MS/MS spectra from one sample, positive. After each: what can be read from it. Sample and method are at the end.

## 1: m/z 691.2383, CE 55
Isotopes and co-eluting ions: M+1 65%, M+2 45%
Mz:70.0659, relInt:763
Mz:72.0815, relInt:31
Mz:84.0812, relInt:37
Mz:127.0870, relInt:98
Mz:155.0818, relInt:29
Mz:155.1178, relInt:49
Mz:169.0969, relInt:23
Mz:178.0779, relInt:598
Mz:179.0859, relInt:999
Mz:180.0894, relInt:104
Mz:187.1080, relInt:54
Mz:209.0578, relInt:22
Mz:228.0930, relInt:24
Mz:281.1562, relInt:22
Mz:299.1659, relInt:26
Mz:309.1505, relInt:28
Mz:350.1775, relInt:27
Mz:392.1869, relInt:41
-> Fragments with one fitting formula: 127.0870 C6H11N2O+, 70.0659 C4H8N+. Commonly read as 70.0659 (proline immonium), though other structures fit. No confident formula. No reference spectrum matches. tR 424 s.

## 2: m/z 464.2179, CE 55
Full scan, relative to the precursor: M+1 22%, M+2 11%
Mz:68.0503, relInt:43, assignment:C4H6N+
Mz:70.0659, relInt:81, assignment:C4H8N+
Mz:82.0658, relInt:15
Mz:84.0815, relInt:86, assignment:C5H10N+
Mz:86.0607, relInt:92, assignment:C4H8NO+
Mz:125.0714, relInt:38
Mz:127.0869, relInt:21
Mz:139.0868, relInt:17
Mz:141.0660, relInt:119, assignment:C6H9N2O2+
Mz:170.0689, relInt:20
Mz:178.0779, relInt:454, assignment:C14H10+•
Mz:179.0858, relInt:999, assignment:C14H11+
Mz:179.1182, relInt:46, assignment:C10H15N2O+
Mz:180.0891, relInt:74
Mz:197.1287, relInt:12
Mz:225.1236, relInt:75, assignment:C11H17N2O3+
Mz:304.8593, relInt:15
Mz:304.8816, relInt:22
-> Tentative composition C26H30N3O5+. tR 433 s.

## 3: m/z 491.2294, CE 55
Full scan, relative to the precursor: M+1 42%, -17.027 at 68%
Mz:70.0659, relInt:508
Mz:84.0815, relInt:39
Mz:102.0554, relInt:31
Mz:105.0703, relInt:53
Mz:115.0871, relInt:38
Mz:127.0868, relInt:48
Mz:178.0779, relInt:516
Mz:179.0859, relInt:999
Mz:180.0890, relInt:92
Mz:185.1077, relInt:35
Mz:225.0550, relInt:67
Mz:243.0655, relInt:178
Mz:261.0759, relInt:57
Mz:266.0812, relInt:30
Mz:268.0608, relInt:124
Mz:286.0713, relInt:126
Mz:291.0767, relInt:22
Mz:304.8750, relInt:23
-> Fragments with one fitting formula: 105.0703 C8H9+, 70.0659 C4H8N+. Commonly read as 70.0659 (proline immonium), though other structures fit. Candidate ion formulas, none certain: C27H31N4O5+, score 0.37. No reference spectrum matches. tR 427 s.

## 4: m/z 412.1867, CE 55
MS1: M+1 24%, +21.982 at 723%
Mz:56.0503, relInt:19
Mz:82.0657, relInt:14
Mz:84.0450, relInt:12
Mz:84.0814, relInt:267, assignment:C5H10N+
Mz:98.0604, relInt:23
Mz:100.0761, relInt:67, assignment:C5H10NO+
Mz:110.0606, relInt:26
Mz:127.0868, relInt:167, assignment:C6H11N2O+
Mz:128.0710, relInt:37
Mz:173.0922, relInt:18
Mz:178.0778, relInt:430, assignment:C14H10+•
Mz:179.0857, relInt:999, assignment:C14H11+
Mz:180.0891, relInt:63
Mz:304.8733, relInt:12
-> Tentatively NC(=O)NCCCCC(NC(=O)OCC1c2ccccc2-c2ccccc21)C(=O)O (C22H25N3O5, [M+H]+). Class: Fluorenes. tR 428 s.
Candidates for C22H25N3O5 [M+H]+, with the chance of each: NC(=O)NCCCCC(NC(=O)OCC1c2ccccc2-c2ccccc21)C(=O)O (64%); none of these (36%)

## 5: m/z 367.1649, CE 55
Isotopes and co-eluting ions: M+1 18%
Mz:56.0503, relInt:56, assignment:C3H6N+
Mz:81.0705, relInt:47, assignment:C6H9+
Mz:82.0658, relInt:19
Mz:84.0816, relInt:85, assignment:C5H10N+
Mz:85.8853, relInt:19
Mz:95.0861, relInt:19
Mz:100.0761, relInt:256, assignment:C5H10NO+
Mz:128.0705, relInt:16
Mz:145.0497, relInt:48, assignment:C6H9O4+
Mz:145.0973, relInt:78, assignment:C6H13N2O2+
Mz:178.0779, relInt:618, assignment:C14H10+•
Mz:179.0858, relInt:999, assignment:C14H11+
Mz:180.0891, relInt:114
Mz:202.1077, relInt:36
Mz:207.8808, relInt:17
Mz:213.1012, relInt:17
Mz:304.8787, relInt:22
Mz:353.8820, relInt:18
-> Likely formula C21H22N2O4 ([M+H]+, ion C21H23N2O4+). Class: Fluorenes. tR 437 s.

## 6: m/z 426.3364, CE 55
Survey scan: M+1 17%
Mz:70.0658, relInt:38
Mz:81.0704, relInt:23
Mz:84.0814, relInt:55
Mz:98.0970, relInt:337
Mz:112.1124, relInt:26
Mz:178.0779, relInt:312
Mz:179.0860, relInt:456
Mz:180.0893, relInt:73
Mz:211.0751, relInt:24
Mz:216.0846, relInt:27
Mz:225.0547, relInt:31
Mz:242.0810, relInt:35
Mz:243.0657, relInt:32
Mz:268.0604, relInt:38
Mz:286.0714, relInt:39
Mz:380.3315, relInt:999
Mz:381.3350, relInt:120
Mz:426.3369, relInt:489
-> Precursor loses CH2O2 to 380.3315. Fragments with one fitting formula: 98.0970 C6H12N+, 84.0814 C5H10N+. No confident formula. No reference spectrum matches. tR 430 s.

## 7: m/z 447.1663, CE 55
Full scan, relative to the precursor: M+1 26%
Mz:70.0659, relInt:67, assignment:C4H8N+
Mz:84.0815, relInt:14
Mz:110.0718, relInt:27
Mz:177.0702, relInt:16
Mz:178.0780, relInt:613, assignment:C14H10+•
Mz:179.0858, relInt:999, assignment:C14H11+
Mz:180.0893, relInt:70
Mz:243.0665, relInt:11
Mz:304.8736, relInt:23
-> Tentative composition C24H23N4O5+. tR 420 s.
Candidates for C24H22N4O5 [M+H]+, with the chance of each: O=C(NCC(=O)N1Cc2[nH]cnc2CC1C(=O)O)OCC1c2ccccc2-c2ccccc21 (47%); none of these (53%)

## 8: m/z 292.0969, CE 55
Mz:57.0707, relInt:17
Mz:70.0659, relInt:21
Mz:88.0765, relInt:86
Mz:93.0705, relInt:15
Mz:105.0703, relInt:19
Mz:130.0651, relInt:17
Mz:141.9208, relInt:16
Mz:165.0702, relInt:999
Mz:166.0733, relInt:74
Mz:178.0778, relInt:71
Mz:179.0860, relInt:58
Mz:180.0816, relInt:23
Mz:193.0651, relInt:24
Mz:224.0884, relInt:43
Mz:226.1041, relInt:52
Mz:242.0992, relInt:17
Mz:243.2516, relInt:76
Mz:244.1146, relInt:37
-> Candidate ion formulas, none certain: C18H14NO3+, score 0.76. Assuming C18H14NO3+: peaks explained: 179.0860 C14H11+, 165.0702 C13H9+. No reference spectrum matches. tR 427 s.

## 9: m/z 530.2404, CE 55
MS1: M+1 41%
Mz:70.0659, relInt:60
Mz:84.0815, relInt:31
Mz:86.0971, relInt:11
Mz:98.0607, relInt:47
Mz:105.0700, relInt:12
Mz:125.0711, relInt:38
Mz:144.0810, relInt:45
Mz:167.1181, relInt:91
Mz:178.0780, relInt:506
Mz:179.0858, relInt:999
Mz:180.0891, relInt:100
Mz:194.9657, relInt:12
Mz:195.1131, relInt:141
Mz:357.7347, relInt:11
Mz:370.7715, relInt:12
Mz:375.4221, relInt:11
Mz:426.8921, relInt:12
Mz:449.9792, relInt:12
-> Fragments with one fitting formula: 167.1181 C9H15N2O+, 70.0659 C4H8N+. Candidate ion formulas, none certain: C29H32N5O5+, score 0.23. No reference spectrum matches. tR 424 s.

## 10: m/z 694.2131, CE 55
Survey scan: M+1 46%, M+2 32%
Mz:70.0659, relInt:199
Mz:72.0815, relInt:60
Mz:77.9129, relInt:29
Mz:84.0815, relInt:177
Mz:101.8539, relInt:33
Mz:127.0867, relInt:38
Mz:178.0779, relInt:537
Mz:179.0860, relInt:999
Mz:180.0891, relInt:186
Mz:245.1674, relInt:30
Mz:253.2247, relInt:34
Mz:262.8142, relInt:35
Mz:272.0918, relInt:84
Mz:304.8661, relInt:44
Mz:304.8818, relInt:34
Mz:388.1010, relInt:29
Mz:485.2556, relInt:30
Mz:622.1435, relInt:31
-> Fragments with one fitting formula: 84.0815 C5H10N+, 72.0815 C4H10N+. Commonly read as 84.0815 (lysine or pipecolate immonium), though other structures fit. No confident formula. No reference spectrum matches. tR 436 s.

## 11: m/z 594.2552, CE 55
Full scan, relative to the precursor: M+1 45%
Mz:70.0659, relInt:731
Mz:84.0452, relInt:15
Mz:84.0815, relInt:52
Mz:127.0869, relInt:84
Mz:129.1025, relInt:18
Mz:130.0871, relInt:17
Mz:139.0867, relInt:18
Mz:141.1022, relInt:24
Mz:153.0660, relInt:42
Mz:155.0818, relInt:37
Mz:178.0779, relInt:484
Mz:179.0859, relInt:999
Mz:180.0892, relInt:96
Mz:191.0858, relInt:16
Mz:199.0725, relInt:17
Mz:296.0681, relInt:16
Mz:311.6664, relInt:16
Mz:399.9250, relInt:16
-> Fragments with one fitting formula: 127.0869 C6H11N2O+, 84.0815 C5H10N+, 70.0659 C4H8N+. Commonly read as 70.0659 (proline immonium), though other structures fit. No confident formula. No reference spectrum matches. tR 426 s.

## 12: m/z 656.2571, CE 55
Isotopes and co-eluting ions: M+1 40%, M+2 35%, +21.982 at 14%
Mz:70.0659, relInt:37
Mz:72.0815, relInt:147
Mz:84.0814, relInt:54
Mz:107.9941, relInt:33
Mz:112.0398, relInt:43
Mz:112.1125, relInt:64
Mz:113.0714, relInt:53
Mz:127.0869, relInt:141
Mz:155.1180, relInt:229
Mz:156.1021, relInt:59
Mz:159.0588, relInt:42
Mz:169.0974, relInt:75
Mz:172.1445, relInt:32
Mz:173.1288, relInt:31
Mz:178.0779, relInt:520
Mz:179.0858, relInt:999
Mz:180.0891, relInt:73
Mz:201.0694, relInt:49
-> Fragments with one fitting formula: 169.0974 C8H13N2O2+, 156.1021 C8H14NO2+, 155.1180 C8H15N2O+, 127.0869 C6H11N2O+, 113.0714 C5H9N2O+, 112.1125 C7H14N+, 84.0814 C5H10N+, 72.0815 C4H10N+. No confident formula. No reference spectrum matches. tR 428 s.

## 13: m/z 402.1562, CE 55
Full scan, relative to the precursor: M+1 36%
Mz:70.0659, relInt:10
Mz:93.0453, relInt:26
Mz:121.0400, relInt:999, assignment:C6H5N2O+
Mz:122.0433, relInt:65
Mz:129.0184, relInt:15
Mz:139.0504, relInt:21
Mz:146.0350, relInt:67, assignment:C7H4N3O+
Mz:163.0615, relInt:431, assignment:C7H7N4O+
Mz:164.0654, relInt:30
Mz:178.0779, relInt:360, assignment:C14H10+•
Mz:179.0857, relInt:650, assignment:C14H11+
Mz:180.0887, relInt:51
Mz:181.0721, relInt:396, assignment:C7H9N4O2+
Mz:182.0756, relInt:24
Mz:204.2526, relInt:24
Mz:206.0677, relInt:10
Mz:304.8791, relInt:18
-> Likely formula C22H19N5O3 ([M+H]+, ion C22H20N5O3+). tR 436 s.
Candidates for C22H19N5O3 [M+H]+, with the chance of each: Nc1nc2[nH]cc(CNC(=O)OCC3c4ccccc4-c4ccccc43)c2c(=O)[nH]1 (in silico) (15%); none of these (85%)

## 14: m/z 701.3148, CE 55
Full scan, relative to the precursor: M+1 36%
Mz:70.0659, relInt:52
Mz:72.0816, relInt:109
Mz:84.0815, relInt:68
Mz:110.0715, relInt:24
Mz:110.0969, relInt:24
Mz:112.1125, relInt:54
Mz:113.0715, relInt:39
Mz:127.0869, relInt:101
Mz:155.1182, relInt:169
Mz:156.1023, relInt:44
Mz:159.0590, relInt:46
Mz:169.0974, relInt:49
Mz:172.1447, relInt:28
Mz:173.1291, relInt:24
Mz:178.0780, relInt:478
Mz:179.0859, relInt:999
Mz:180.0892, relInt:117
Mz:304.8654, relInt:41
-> Fragments with one fitting formula: 155.1182 C8H15N2O+, 127.0869 C6H11N2O+, 112.1125 C7H14N+, 84.0815 C5H10N+, 72.0816 C4H10N+. No confident formula. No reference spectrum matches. tR 433 s.

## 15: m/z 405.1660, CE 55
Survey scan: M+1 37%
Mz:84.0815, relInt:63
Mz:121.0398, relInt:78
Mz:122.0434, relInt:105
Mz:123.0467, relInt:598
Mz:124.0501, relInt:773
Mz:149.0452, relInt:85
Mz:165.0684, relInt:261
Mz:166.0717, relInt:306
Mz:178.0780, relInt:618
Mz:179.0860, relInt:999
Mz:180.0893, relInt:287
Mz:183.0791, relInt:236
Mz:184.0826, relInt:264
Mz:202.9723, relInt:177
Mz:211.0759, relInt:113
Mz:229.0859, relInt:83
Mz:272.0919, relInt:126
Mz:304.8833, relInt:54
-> Fragments with one fitting formula: 149.0452 C5H9O5+, 121.0398 C6H5N2O+, 84.0815 C5H10N+. No confident formula. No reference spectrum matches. tR 430 s.

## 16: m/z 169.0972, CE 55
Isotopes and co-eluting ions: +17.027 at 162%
Mz:56.0504, relInt:45, assignment:C3H6N+
Mz:67.0550, relInt:50, assignment:C5H7+
Mz:70.0659, relInt:66, assignment:C4H8N+
Mz:84.0815, relInt:511, assignment:C5H10N+
Mz:85.0403, relInt:999, assignment:C3H5N2O+
Mz:86.0066, relInt:59
Mz:86.0971, relInt:66, assignment:C5H12N+
Mz:96.0813, relInt:74, assignment:C6H10N+
Mz:98.0607, relInt:38
Mz:112.0761, relInt:51, assignment:C6H10NO+
Mz:113.0350, relInt:273, assignment:C4H5N2O2+
Mz:114.0429, relInt:119
Mz:116.0531, relInt:43
Mz:118.0356, relInt:64
Mz:124.0761, relInt:42, assignment:C7H10NO+
Mz:141.1024, relInt:97, assignment:C7H13N2O+
Mz:153.1150, relInt:90
Mz:169.0973, relInt:198, assignment:precursor
-> Likely formula C8H12N2O2 ([M+H]+, ion C8H13N2O2+). tR 430 s.
Candidates for C8H12N2O2 [M+H]+, with the chance of each: C=C(C)CC1NC(=O)CNC1=O (in silico) (6%); CC1CCN2C(=O)CNC(=O)C12 (4%); none of these (90%)

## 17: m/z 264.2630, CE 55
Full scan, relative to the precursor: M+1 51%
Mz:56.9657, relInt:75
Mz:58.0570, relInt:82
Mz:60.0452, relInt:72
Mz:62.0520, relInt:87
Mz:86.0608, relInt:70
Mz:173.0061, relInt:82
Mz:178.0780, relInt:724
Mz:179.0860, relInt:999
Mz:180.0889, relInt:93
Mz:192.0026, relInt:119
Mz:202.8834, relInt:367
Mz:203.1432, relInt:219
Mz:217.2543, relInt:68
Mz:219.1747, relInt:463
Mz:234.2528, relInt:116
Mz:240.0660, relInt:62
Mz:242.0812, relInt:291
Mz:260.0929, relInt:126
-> Precursor loses CH2O to 234.2528. No confident formula. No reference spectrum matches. tR 427 s.

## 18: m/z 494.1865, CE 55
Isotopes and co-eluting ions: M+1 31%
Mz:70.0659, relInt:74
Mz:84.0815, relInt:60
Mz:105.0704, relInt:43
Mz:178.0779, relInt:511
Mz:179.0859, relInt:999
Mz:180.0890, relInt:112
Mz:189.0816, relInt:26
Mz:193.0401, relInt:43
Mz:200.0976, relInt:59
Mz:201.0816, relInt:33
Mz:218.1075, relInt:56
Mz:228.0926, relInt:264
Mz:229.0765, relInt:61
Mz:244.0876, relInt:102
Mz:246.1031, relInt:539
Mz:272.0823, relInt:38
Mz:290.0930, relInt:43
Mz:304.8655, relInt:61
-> Fragments with one fitting formula: 84.0815 C5H10N+, 70.0659 C4H8N+. Candidate ion formulas, none certain: C24H34NO6P2+, score 0.14. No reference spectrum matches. tR 423 s.

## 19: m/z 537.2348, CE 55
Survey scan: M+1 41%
Mz:70.0658, relInt:36
Mz:72.0816, relInt:16
Mz:84.0450, relInt:47, assignment:C4H6NO+
Mz:84.0815, relInt:318, assignment:C5H10N+
Mz:86.0607, relInt:23
Mz:99.0558, relInt:44, assignment:C4H7N2O+
Mz:127.0869, relInt:41, assignment:C6H11N2O+
Mz:128.0709, relInt:30
Mz:129.1026, relInt:114, assignment:C6H13N2O+
Mz:130.0866, relInt:28
Mz:132.0109, relInt:18
Mz:139.0867, relInt:22
Mz:178.0779, relInt:578, assignment:C14H10+•
Mz:179.0859, relInt:999, assignment:C14H11+
Mz:180.0889, relInt:92
Mz:225.0554, relInt:23
Mz:243.0659, relInt:32
Mz:268.0603, relInt:44
-> Tentative composition C28H33N4O7+. tR 422 s.

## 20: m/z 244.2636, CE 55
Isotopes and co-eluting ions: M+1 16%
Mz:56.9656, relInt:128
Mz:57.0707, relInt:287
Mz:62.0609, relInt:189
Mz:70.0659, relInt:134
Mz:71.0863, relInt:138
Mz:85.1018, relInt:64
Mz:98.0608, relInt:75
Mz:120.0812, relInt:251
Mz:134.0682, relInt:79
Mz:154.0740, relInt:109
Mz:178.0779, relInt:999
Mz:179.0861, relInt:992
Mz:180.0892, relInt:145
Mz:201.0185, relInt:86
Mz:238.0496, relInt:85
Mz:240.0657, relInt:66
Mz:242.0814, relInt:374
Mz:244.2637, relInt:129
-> Tentative composition C15H34NO+. The call may need more than this one scan. Much of the strong signal is not assigned to this ion. tR 421 s.

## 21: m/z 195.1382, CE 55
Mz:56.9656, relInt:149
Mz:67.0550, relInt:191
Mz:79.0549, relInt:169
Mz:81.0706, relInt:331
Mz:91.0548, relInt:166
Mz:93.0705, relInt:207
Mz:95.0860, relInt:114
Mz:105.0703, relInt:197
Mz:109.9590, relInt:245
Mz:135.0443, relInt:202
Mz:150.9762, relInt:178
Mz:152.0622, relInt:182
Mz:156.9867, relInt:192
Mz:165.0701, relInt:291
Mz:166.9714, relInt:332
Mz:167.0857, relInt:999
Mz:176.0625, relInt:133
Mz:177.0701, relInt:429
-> Tentative composition C12H19O2+. The call may need more than this one scan. Much of the strong signal is not assigned to this ion. The spectrum may be mixed. tR 422 s.

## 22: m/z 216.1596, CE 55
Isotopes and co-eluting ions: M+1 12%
Mz:56.9656, relInt:53
Mz:84.0815, relInt:65, assignment:C5H10N+
Mz:85.0403, relInt:48
Mz:86.0971, relInt:999, assignment:C5H12N+
Mz:91.0549, relInt:32
Mz:105.0340, relInt:35
Mz:115.0507, relInt:52
Mz:128.1073, relInt:178, assignment:C7H14NO+
Mz:138.9947, relInt:49
Mz:170.0126, relInt:67
Mz:170.0966, relInt:43
Mz:170.1178, relInt:40, assignment:C9H16NO2+
Mz:174.1492, relInt:26
Mz:178.0779, relInt:162
Mz:179.0859, relInt:192
Mz:192.9776, relInt:68
Mz:199.1076, relInt:48
Mz:202.8585, relInt:36
-> Tentatively Ethyl 3-(N-butylacetamido)propionate, CCCCN(CCC(=O)OCC)C(C)=O or a related isomer (C11H21NO3, [M+H]+). tR 420 s.
Candidates for C11H21NO3 [M+H]+, with the chance of each: Ethyl 3-(N-butylacetamido)propionate, CCCCN(CCC(=O)OCC)C(C)=O (31%); none of these (69%)

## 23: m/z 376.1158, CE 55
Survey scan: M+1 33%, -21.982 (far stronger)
Mz:60.9459, relInt:82
Mz:70.0659, relInt:524, assignment:C4H8N+
Mz:73.0292, relInt:93, assignment:C3H5O2+
Mz:74.9504, relInt:75
Mz:80.8774, relInt:83
Mz:81.0706, relInt:164, assignment:C6H9+
Mz:84.0814, relInt:168, assignment:C5H10N+
Mz:120.0579, relInt:184, assignment:C8H8O+•
Mz:123.1173, relInt:102
Mz:178.0779, relInt:736, assignment:C14H10+•
Mz:178.9804, relInt:78
Mz:179.0861, relInt:999, assignment:C14H11+
Mz:180.0893, relInt:174
Mz:253.9084, relInt:96
Mz:283.2627, relInt:80
Mz:358.3120, relInt:82
-> Tentatively Fmoc-cis-hyp-oh, O=C(O)C1CC(O)CN1C(=O)OCC1c2ccccc2-c2ccccc21 or a related isomer (C20H19NO5, [M+Na]+). Class: Fluorenes. Another ion of the same compound would help confirm this. tR 433 s.

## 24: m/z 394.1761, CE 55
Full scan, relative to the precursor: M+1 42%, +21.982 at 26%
Mz:56.9657, relInt:21
Mz:60.8853, relInt:16
Mz:70.0659, relInt:274, assignment:C4H8N+
Mz:81.0705, relInt:26
Mz:84.0814, relInt:48, assignment:C5H10N+
Mz:91.0549, relInt:22
Mz:98.0969, relInt:35
Mz:115.0870, relInt:74, assignment:C5H11N2O+
Mz:123.1171, relInt:27
Mz:127.0868, relInt:58, assignment:C6H11N2O+
Mz:145.0496, relInt:26
Mz:155.0814, relInt:18
Mz:156.0811, relInt:16
Mz:160.0281, relInt:17
Mz:178.0779, relInt:572, assignment:C14H10+•
Mz:179.0858, relInt:999, assignment:C14H11+
Mz:180.0892, relInt:75
Mz:258.1290, relInt:17
-> Likely formula C22H23N3O4 ([M+H]+, ion C22H24N3O4+). tR 429 s.
Candidates, with the chance of each: NC(=O)C1CCCN1C(=O)CNC(=O)OCC1c2ccccc2-c2ccccc21 as [M+H]+ (in silico) (11%); CNC(=O)NCCCC(NC(=O)OCC1c2ccccc2-c2ccccc21)C(=O)O as [M+H-H2O]+ (7%); none of these (82%)

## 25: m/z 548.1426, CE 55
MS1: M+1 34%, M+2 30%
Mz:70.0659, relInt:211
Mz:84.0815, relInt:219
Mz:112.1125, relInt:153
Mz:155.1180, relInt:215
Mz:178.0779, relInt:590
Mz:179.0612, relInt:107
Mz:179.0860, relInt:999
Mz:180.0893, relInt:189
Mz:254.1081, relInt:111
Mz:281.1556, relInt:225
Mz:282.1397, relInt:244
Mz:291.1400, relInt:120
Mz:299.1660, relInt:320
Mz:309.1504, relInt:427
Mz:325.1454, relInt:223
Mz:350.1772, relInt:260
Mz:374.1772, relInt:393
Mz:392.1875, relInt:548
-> Fragments with one fitting formula: 112.1125 C7H14N+, 84.0815 C5H10N+, 70.0659 C4H8N+. Commonly read as 84.0815 (lysine or pipecolate immonium), 70.0659 (proline immonium), though other structures fit. No confident formula. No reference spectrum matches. tR 433 s.

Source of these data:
Organism: Bacteroides thetaiotaomicron
MS platform: Thermo Q-Exactive HF
Strain: ATCC 29148
Material: microbial cells
Method: Fmoc-derivatization-LC-HRMS
Time: 24 h
Treatment: 13C-labelled inulin tracer
Study: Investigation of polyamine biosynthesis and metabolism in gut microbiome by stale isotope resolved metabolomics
